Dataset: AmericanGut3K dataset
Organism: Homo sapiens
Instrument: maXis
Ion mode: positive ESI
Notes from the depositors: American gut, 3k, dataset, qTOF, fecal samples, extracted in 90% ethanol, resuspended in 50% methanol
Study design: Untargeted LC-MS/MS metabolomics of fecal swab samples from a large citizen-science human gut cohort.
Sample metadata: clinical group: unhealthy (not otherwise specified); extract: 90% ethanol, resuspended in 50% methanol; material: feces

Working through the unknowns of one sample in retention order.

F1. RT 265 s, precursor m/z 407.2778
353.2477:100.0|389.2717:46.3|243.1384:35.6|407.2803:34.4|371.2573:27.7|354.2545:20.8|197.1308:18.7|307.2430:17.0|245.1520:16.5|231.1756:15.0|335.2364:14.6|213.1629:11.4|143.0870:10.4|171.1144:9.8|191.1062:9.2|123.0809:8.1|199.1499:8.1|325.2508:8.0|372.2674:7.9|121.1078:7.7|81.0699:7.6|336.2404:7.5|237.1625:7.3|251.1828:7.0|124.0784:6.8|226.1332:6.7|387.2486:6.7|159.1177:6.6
[M+H]+ of C24H38O5; best candidate, uncertain: 3-alpha-7-beta-12-keto, CC(CCC(=O)O)C1CCC2C3C(O)CC4CC(O)CCC4(C)C3CC(=O)C12C. Estimated probability 0.54.
Peak assignments: 407.2803: C24H39O5+ (precursor); 371.2573: C24H35O3+ loss of 2 H2O; 354.2545: C24H34O2+•; 353.2477: C24H33O2+ loss of 3 H2O; 335.2364: C24H31O+ loss of H8O4; 307.2430: C23H31+ loss of CH8O5; 213.1629: C16H21+ loss of C8H18O5; 191.1062: C12H15O2+; 159.1177: C12H15+; 123.0809: C8H11O+; 81.0699: C6H9+
Ranked candidates for C24H38O5 [M+H]+: 3-alpha-7-beta-12-keto, CC(CCC(=O)O)C1CCC2C3C(O)CC4CC(O)CCC4(C)C3CC(=O)C12C 0.54; 3alpha,12beta-Dihydroxy-11-oxo-5beta-cholan-24-oic Acid, CC(CCC(=O)O)C1CCC2C3CCC4CC(O)CCC4(C)C3C(=O)C(O)C12C 0.05; CC(CCC(=O)O)C1CC(=O)C2C3CCC4CC(O)CCC4(C)C3CC(O)C12C 0.04; none of these 0.37

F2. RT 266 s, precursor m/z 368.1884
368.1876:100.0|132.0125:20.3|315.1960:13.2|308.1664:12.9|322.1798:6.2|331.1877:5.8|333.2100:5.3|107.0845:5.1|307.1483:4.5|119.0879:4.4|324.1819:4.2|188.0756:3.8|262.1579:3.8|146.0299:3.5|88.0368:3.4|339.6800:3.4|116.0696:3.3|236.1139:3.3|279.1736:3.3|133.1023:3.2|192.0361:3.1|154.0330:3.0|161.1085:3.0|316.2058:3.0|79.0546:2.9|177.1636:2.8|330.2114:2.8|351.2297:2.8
Composition C19H30NO4S+; not identified further. A better scan would help confirm this.

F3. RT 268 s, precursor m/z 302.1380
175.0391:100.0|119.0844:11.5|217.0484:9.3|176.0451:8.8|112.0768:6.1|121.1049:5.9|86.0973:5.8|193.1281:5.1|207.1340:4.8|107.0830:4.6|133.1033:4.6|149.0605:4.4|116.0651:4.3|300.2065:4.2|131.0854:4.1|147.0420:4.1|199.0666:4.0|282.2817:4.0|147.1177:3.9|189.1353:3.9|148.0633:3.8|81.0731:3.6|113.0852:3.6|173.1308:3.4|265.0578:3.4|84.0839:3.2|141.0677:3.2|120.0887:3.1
Tentative composition C17H20NO4+. Estimated probability 0.57.
Peak assignments: 175.0391: C10H7O3+ loss of C7H13NO; 149.0605: C9H9O2+ loss of C8H11NO2; 131.0854: C10H11+ loss of C7H9NO4; 86.0973: C5H12N+

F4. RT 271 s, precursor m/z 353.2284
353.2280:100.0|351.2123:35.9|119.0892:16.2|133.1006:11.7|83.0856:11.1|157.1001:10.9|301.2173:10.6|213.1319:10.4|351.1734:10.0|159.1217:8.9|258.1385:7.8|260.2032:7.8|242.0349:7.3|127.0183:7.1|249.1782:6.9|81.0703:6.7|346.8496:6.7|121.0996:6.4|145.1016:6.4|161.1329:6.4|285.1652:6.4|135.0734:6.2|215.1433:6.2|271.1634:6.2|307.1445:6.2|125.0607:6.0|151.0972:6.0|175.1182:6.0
Neutral losses: C5H8 to 285.1652. By mass alone: 161.1329 C12H17+, 145.1016 C11H13+, 133.1006 C10H13+, 83.0856 C6H11+, 81.0703 C6H9+.

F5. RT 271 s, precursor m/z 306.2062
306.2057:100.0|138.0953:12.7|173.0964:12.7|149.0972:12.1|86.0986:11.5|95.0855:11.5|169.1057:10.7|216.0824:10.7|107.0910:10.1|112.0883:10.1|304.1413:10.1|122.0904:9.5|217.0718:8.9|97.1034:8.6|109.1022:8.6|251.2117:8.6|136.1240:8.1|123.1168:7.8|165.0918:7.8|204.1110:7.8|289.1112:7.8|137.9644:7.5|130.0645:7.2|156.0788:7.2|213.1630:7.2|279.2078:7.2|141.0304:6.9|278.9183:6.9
Composition C18H28NO3+; not identified further.

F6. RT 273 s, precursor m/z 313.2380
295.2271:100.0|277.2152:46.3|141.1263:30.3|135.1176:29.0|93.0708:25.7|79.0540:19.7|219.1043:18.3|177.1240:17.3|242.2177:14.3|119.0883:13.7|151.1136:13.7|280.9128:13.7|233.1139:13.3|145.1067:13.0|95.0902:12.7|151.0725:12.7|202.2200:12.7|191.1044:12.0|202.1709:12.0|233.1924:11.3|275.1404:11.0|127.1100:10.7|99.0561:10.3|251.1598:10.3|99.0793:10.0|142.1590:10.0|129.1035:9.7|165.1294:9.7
Composition C18H33O4+; not identified further.

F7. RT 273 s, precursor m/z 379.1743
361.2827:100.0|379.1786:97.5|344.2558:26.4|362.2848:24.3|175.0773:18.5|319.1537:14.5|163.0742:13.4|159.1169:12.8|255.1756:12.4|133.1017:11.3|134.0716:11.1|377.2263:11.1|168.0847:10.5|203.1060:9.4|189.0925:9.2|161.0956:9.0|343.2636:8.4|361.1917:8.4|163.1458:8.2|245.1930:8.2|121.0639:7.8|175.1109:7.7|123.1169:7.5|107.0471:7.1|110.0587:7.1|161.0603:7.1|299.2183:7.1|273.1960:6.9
Neutral losses: C2H4O2 to 319.1537. By mass alone: 159.1169 C12H15+, 133.1017 C10H13+, 123.1169 C9H15+.

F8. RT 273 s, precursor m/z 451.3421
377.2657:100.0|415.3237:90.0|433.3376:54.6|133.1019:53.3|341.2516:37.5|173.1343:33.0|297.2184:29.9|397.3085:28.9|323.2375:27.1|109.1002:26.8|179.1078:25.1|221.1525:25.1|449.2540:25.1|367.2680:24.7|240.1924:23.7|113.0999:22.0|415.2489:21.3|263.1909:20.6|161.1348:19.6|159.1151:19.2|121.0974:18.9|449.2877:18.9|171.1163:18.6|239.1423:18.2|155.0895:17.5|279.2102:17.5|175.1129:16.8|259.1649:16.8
Tentative composition C27H47O5+.
